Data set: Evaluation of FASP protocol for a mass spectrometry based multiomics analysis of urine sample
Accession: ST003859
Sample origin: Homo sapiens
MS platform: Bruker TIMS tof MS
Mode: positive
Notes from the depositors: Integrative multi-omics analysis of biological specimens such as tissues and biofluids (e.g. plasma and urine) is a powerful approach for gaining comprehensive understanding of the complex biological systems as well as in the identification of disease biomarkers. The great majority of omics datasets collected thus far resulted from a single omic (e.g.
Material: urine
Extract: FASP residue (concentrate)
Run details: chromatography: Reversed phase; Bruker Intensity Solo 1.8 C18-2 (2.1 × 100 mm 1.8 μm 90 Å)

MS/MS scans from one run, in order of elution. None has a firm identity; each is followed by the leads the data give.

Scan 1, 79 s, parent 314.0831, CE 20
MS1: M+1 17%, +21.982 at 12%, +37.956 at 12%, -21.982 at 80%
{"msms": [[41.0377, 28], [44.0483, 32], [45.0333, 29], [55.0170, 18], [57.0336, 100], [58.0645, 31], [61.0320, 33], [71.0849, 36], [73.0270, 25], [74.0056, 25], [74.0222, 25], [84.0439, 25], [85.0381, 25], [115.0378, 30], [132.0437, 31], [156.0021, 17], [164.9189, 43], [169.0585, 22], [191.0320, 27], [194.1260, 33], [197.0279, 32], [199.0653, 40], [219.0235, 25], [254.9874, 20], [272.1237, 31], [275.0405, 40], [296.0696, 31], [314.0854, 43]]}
Low-mass fragments fit 115.0378 C5H7O3+, 84.0439 C4H6NO+, 71.0849 C5H11+, 58.0645 C3H8N+, 57.0336 C3H5O+, 55.0170 C3H3O+, 45.0333 C2H5O+, 41.0377 C3H5+. No confident formula. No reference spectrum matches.

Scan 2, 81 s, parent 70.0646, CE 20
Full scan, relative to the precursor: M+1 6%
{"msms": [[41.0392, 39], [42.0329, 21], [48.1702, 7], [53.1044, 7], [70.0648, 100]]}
Likely formula C4H7N ([M+H]+, ion C4H8N+). This scan alone may not settle the call. Confidence 0.89.
Assigned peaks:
  41.0392 C3H5+ loss of CH3N
  42.0329 C2H4N+ loss of C2H4
  70.0648 C4H8N+ (precursor)
Structure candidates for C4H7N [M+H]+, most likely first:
  Butyronitrile, CCCC#N: 0.31
  1-Pyrroline, C1=NCCC1: 0.04
  none of these: 0.65

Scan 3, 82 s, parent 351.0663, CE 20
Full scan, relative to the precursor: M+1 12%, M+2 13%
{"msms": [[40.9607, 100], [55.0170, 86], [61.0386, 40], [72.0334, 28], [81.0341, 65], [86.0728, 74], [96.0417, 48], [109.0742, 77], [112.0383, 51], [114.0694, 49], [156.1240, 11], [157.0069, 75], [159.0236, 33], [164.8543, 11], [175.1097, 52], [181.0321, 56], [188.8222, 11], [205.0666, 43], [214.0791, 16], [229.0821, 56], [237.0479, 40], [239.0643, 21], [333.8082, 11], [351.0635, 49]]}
Low-mass fragments fit 112.0383 C5H6NO2+, 55.0170 C3H3O+. No confident formula. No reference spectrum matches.

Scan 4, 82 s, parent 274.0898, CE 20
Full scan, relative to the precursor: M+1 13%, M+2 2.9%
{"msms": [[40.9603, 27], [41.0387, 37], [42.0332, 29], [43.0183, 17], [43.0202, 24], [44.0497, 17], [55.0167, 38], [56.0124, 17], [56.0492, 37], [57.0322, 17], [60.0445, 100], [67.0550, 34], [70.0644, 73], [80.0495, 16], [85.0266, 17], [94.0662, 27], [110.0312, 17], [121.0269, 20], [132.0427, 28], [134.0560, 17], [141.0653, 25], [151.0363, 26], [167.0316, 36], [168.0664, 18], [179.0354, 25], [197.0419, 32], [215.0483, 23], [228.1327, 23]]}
Best ion formula, uncertain: C11H16NO7+. Likely class: Carboxylic acids and derivatives. Possibly formed in the source. Confidence 0.77.
Assigned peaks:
  41.0387 C3H5+
  42.0332 C2H4N+
  43.0183 C2H3O+
  44.0497 C2H6N+
  55.0167 C3H3O+
  56.0124 C2H2NO+
  56.0492 C3H6N+
  57.0322 C3H5O+
  60.0445 C2H6NO+
  70.0644 C4H8N+
  80.0495 C5H6N+ loss of C6H10O7
  121.0269 C7H5O2+ loss of C4H11NO5
  132.0427 C8H6NO+ loss of C3H10O6

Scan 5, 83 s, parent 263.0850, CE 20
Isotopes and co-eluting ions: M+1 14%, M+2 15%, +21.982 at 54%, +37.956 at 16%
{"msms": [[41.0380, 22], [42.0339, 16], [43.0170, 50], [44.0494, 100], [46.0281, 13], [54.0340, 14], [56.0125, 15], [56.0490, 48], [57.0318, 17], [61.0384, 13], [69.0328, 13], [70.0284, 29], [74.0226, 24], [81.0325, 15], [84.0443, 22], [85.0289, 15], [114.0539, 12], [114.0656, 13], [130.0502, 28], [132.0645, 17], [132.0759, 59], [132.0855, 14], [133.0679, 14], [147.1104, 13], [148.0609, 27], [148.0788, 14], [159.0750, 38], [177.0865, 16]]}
Best ion formula, uncertain: C9H15N2O7+. The call may need more than this one scan. Confidence 0.59.
Assigned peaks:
  41.0380 C3H5+
  42.0339 C2H4N+
  43.0170 C2H3O+
  44.0494 C2H6N+
  46.0281 CH4NO+
  54.0340 C3H4N+
  56.0125 C2H2NO+
  56.0490 C3H6N+
  69.0328 C4H5O+ loss of C5H10N2O6
  70.0284 C3H4NO+ loss of C6H11NO6
  74.0226 C2H4NO2+ loss of C7H11NO5
  81.0325 C5H5O+ loss of C4H10N2O6
  84.0443 C4H6NO+ loss of C5H9NO6
  114.0539 C5H8NO2+ loss of C4H7NO5
  132.0645 C5H10NO3+ loss of C4H5NO4
  159.0750 C6H11N2O3+ loss of C3H4O4
  177.0865 C6H13N2O4+ loss of C3H2O3
Structure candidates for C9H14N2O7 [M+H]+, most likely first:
  Asp-Glu, NC(CC(=O)O)C(=O)NC(CCC(=O)O)C(=O)O: 0.13
  NC(CCC(=O)O)C(=O)NC(CC(=O)O)C(=O)O: 0.08
  Glutamylaspartate, NC(CCC(=O)NC(CC(=O)O)C(=O)O)C(=O)O: 0.05
  none of these: 0.74

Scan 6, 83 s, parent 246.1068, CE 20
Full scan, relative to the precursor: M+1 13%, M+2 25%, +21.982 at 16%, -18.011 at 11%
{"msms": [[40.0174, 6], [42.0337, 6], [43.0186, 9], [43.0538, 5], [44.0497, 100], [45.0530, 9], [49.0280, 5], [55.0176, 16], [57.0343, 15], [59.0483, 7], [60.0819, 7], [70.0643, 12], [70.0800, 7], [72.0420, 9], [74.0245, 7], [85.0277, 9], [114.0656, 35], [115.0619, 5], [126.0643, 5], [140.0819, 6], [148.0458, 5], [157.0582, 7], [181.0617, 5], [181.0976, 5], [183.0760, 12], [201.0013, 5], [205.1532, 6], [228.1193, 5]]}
Mass differences fit C5H8O4 to 114.0656. Low-mass fragments fit 114.0656 C4H8N3O+, 85.0277 C4H5O2+, 70.0643 C4H8N+, 59.0483 C3H7O+, 55.0176 C3H3O+, 43.0538 C3H7+, 42.0337 C2H4N+, 40.0174 C2H2N+. No confident formula. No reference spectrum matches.

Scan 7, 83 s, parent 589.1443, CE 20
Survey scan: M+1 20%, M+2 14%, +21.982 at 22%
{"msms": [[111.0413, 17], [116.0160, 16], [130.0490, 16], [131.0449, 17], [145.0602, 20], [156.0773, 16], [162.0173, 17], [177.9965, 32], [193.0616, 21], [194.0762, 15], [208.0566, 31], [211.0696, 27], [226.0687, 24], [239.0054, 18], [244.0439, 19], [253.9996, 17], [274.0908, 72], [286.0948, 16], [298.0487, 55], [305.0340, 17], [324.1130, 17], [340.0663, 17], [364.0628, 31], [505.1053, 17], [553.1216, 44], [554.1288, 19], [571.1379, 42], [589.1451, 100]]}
Low-mass fragments fit 145.0602 C5H9N2O3+, 130.0490 C5H8NO3+. No confident formula. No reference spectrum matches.

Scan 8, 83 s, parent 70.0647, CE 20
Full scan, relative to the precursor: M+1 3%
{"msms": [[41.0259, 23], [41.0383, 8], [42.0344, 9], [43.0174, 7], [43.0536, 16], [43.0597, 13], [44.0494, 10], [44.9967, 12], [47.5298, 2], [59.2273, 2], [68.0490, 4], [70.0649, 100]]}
Likely formula C4H7N ([M+H]+, ion C4H8N+). This scan alone may not settle the call. Confidence 0.82.
Assigned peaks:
  41.0383 C3H5+ loss of CH3N
  42.0344 C2H4N+ loss of C2H4
  43.0536 C3H7+ loss of HCN
  44.0494 C2H6N+ loss of C2H2
  70.0649 C4H8N+ (precursor)
